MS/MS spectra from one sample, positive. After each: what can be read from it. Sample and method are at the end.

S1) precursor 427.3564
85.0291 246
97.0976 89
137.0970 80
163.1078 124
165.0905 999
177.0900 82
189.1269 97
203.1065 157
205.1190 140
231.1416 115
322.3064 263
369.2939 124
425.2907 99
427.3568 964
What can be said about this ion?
Likely formula C29H46O2 ([M+H]+, ion C29H47O2+). Class: Prenol lipids. Retention 7.4 min.
Fragment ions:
- 85.0291 C4H5O2+
- 165.0905 C10H13O2+
- 177.0900 C11H13O2+
- 189.1269 C13H17O+
- 203.1065 C13H15O2+
Ranked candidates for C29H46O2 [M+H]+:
- CC(C)=CCCC(C)=CCCC(C)CCCC1(C)CCc2c(C)c(O)c(C)c(C)c2O1: 38%
- Cc1c(C)c2c(c(C)c1O)CCC(C)(CCCC(C)CC=CC(C)C=CCC(C)C)O2: 8%
- CC(C)=CCCC(C)CCCC(C)=CCCC1(C)CCc2c(C)c(O)c(C)c(C)c2O1 (in silico): 3%
- other: 51%

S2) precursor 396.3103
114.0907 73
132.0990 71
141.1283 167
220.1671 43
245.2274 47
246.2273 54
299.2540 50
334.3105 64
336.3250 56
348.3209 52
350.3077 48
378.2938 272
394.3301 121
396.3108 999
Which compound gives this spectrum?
Best ion formula, uncertain: C23H42NO4+. Retention 7.4 min.

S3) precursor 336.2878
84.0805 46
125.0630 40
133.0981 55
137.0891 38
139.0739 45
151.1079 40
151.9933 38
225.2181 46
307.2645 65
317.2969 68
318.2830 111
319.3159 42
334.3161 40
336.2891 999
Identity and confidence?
By mass alone: 84.0805 C5H10N+. Retention 7.4 min.

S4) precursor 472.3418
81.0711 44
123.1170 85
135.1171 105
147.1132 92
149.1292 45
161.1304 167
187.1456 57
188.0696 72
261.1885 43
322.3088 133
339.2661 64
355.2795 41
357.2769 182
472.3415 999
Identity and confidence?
Best ion formula, uncertain: C29H46NO4+. Retention 7.4 min.

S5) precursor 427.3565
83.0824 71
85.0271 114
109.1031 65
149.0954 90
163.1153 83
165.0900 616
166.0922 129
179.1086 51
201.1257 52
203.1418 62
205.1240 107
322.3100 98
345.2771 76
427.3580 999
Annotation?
Likely formula C29H46O2 ([M+H]+, ion C29H47O2+). Class: Prenol lipids. Retention 7.4 min.
Fragment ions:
- 149.0954 C10H13O+
- 165.0900 C10H13O2+
- 201.1257 C14H17O+
- 203.1418 C14H19O+
- 345.2771 C23H37O2+ loss of C6H10
- 427.3580 precursor
Ranked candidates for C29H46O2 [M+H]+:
- CC(C)=CCCC(C)=CCCC(C)CCCC1(C)CCc2c(C)c(O)c(C)c(C)c2O1: 38%
- Cc1c(C)c2c(c(C)c1O)CCC(C)(CCCC(C)CC=CC(C)C=CCC(C)C)O2: 14%
- C=CC(C(C)CCC=C(C)CCCC(C)C)C1(C)CCc2c(C)c(O)c(C)c(C)c2O1: 8%
- other: 40%

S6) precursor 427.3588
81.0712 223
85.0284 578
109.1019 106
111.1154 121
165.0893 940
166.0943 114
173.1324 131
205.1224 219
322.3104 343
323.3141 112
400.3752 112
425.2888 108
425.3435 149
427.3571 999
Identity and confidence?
The ion is C29H47O2+. A better scan would help confirm this. Retention 7.4 min.

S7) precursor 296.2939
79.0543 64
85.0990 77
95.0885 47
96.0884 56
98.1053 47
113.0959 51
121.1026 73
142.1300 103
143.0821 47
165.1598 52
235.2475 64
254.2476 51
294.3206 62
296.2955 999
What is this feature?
Best ion formula, uncertain: C19H38NO+. A better scan would help confirm this. Retention 7.4 min.

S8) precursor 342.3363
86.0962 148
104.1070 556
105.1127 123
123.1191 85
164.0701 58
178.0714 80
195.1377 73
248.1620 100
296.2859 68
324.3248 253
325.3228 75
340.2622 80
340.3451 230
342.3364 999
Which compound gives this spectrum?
The ion is C21H44NO2+. Retention 7.3 min.

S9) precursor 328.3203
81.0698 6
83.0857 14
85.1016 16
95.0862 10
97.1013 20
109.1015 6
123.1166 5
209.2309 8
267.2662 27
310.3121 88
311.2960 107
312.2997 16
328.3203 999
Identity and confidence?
The ion is C20H42NO2+. Retention 7.4 min.

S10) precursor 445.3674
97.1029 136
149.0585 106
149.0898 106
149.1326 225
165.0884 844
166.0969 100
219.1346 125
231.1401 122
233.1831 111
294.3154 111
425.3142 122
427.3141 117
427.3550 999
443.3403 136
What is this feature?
The ion is C29H49O3+. Much of the strong signal is not assigned to this ion. Retention 7.5 min.

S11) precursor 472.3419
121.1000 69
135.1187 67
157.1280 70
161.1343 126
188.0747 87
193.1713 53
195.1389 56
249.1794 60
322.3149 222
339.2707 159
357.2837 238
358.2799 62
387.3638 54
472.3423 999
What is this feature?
Best ion formula, uncertain: C29H46NO4+. Retention 7.4 min.

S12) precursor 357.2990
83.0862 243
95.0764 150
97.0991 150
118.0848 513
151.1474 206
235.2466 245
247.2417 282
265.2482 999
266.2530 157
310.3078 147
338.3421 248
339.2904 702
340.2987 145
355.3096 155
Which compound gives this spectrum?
The ion is C21H41O4+. Much of the strong signal is not assigned to this ion. Retention 7.3 min.

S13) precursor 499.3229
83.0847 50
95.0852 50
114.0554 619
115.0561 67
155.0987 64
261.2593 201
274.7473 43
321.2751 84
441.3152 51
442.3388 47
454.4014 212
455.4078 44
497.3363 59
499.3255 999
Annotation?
By mass alone: 114.0554 C5H8NO2+, 95.0852 C7H11+, 83.0847 C6H11+. Retention 7.4 min.

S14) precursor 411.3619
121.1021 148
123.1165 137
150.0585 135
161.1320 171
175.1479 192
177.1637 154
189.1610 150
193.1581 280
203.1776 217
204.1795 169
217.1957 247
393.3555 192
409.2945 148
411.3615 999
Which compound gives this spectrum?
The ion is C29H47O+. Retention 7.4 min.

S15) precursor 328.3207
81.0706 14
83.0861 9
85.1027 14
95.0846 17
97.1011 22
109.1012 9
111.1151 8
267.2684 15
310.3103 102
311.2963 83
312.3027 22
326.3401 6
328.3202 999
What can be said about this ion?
[M+H]+ of C20H41NO2; a weak lead is NAE 18:0, CCCCCCCCCCCCCCCCCC(=O)NCCO or something close to it. Retention 7.4 min.
Fragment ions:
- 81.0706 C6H9+
- 83.0861 C6H11+
- 95.0846 C7H11+
- 97.1011 C7H13+
- 109.1012 C8H13+
- 267.2684 C18H35O+ loss of C2H7NO
- 310.3103 C20H40NO+ loss of H2O
- 328.3202 precursor
Ranked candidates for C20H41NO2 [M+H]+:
- NAE 18:0, CCCCCCCCCCCCCCCCCC(=O)NCCO: 58%
- other: 42%

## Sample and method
Source: Homo sapiens
MS platform: maXis
Preparation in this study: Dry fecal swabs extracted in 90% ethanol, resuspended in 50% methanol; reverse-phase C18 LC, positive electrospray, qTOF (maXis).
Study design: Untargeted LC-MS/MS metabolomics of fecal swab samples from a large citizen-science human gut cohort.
Material: feces
Extract: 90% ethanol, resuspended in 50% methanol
Clinical group: unhealthy (not otherwise specified)
Data set: AmericanGut3K dataset
Repository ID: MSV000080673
